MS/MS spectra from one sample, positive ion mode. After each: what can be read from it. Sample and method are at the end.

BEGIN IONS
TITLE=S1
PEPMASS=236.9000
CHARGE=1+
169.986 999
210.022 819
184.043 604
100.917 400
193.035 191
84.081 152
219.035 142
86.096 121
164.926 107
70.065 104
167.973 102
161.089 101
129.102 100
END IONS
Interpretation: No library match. Formula: undetermined. Elutes at 0.3 min.

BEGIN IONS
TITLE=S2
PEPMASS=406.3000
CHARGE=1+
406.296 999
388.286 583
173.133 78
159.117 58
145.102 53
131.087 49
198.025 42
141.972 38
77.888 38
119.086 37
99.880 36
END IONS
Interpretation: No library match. Formula: undetermined. Fragments with one fitting formula: 173.133 C13H17+, 159.117 C12H15+, 145.102 C11H13+. Elutes at 3.9 min.

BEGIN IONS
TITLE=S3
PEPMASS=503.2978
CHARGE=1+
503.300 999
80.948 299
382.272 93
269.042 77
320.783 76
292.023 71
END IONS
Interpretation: Ion formula probably C27H44NaO7+. Elutes at 4.0 min.

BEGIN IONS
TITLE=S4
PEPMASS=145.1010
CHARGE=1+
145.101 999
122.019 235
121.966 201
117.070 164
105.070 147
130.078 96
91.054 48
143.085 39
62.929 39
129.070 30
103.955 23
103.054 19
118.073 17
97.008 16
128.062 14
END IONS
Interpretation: Composition C11H13+; not identified further. A better scan would help confirm this. Elutes at 4.5 min.

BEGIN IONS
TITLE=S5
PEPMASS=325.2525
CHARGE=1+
325.252 999 precursor
307.241 344
147.117 153 C11H15+
109.101 105 C8H13+
95.086 100 C7H11+
159.117 99 C12H15+
107.086 85 C8H11+
213.164 82 C16H21+
121.101 80 C9H13+
76.966 63
93.070 61 C7H9+
67.075 57
END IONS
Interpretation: Composition C23H33O+; not identified further. Elutes at 4.9 min.

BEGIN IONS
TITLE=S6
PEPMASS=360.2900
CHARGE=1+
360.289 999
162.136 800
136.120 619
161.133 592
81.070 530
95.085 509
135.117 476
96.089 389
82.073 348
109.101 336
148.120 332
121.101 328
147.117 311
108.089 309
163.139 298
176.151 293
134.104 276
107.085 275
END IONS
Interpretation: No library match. Formula: undetermined. Fragments with one fitting formula: 161.133 C12H17+, 147.117 C11H15+, 135.117 C10H15+, 121.101 C9H13+, 109.101 C8H13+, 107.085 C8H11+, 95.085 C7H11+, 81.070 C6H9+. Elutes at 5.1 min.

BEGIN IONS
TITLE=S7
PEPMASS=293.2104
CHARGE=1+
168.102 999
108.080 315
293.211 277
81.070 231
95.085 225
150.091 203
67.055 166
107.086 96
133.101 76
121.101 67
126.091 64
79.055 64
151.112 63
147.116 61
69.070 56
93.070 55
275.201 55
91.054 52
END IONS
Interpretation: Composition C18H29O3+; not identified further. Much of the strong signal is not assigned to this ion. Elutes at 5.2 min.

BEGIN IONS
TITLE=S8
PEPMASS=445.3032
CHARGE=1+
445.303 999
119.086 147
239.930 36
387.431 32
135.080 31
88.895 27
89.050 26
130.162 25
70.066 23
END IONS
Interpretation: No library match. Formula: undetermined. Fragments with one fitting formula: 135.080 C9H11O+, 119.086 C9H11+. Elutes at 5.6 min.

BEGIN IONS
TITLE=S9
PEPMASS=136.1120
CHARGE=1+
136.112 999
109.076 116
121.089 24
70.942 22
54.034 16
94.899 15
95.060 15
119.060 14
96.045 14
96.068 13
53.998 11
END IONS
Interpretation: Composition C9H14N+; not identified further. Elutes at 8.2 min.

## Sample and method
Organism or sample type: Rattus norvegicus
Acquired on: Q Exactive
Preparation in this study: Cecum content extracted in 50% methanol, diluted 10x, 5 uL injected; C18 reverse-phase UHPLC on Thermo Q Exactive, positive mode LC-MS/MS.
Sample: method: C18 reverse phase, positive mode, Q Exactive; extract: 50% MeOH; material: cecum; setting: site MI
Dataset: CMI - SEED - Cecum Metabolomics
Keywords: rat, cecum, SEED, CMI
Repository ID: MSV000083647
